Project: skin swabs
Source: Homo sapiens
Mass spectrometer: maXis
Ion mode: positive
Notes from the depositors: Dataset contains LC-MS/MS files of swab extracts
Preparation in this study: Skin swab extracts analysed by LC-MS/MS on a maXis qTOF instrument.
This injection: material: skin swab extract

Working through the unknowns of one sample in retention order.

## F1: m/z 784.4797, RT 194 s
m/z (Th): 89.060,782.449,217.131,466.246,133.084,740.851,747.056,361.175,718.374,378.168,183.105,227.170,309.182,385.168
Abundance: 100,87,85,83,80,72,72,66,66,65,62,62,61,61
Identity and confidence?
Best ion formula, uncertain: C34H74NO18+. This scan alone may not settle the call.

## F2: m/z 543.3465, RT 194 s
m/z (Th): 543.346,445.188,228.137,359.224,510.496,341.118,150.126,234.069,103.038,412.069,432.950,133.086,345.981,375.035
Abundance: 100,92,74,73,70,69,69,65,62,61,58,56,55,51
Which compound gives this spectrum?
Low-mass fragments fit 103.038 C4H7O3+. No confident formula. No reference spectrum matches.

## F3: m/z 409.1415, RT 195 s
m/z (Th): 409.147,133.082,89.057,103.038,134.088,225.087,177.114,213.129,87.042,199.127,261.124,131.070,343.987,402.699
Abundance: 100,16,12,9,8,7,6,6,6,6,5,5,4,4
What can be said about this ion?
Best ion formula, uncertain: C18H26NaO9+. Another ion of the same compound would help confirm this.

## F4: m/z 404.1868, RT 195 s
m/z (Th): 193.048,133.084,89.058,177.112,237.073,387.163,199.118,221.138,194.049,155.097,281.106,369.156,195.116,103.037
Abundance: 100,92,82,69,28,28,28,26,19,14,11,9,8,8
ann: C10H9O4+,-,-,C8H17O4+,-,C18H27O9+ (loss of NH3),-,C10H21O5+,-,-,-,C18H25O8+ (loss of H2O + NH3),C15H15+,C4H7O3+
Best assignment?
Best ion formula, uncertain: C18H30NO9+. This scan alone may not settle the call. (p = 0.83)

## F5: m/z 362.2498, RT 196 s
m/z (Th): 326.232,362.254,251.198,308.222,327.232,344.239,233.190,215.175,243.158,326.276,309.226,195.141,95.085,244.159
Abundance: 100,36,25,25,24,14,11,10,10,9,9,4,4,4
ann: C18H32NO4+ (loss of 2 H2O),C18H36NO6+ precursor,C16H27O2+,C18H30NO3+ (loss of 3 H2O),-,C18H34NO5+ (loss of H2O),C16H25O+,-,C13H23O4+,-,-,-,C7H11+,-
Best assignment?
Likely formula C18H35NO6 ([M+H]+, ion C18H36NO6+). Likely class: Carboxylic acids and derivatives. This scan alone may not settle the call. (p = 0.92).
Candidates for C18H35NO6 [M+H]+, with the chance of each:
0.17 O=C(O)CNC(=O)CCCCCCCC(O)C(O)CCCCCCO (in silico)
0.83 other

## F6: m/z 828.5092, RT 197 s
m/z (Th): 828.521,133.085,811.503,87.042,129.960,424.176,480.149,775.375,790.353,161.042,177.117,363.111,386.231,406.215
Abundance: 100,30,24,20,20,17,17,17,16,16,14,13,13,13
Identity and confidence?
Best ion formula, uncertain: C36H78NO19+. This scan alone may not settle the call.

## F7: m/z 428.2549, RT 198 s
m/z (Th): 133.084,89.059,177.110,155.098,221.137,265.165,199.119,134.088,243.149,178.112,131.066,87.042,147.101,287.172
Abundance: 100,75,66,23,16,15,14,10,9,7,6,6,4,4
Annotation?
Low-mass fragments fit 89.059 C4H9O2+, 87.042 C4H7O2+. Commonly read as 89.059 (polyethylene glycol unit), though other structures fit. Formula candidates: C22H39NO5P+ (84% of fragment height). Top candidate: [M+H]+ of C22H38NO5P. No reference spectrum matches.

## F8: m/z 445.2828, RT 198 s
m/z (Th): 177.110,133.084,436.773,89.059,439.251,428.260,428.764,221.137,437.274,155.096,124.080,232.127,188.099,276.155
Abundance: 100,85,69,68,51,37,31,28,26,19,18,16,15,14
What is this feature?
Neutral losses: NH3 to 428.260. Low-mass fragments fit 89.059 C4H9O2+. Commonly read as 89.059 (polyethylene glycol unit), though other structures fit. No confident formula. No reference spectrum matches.
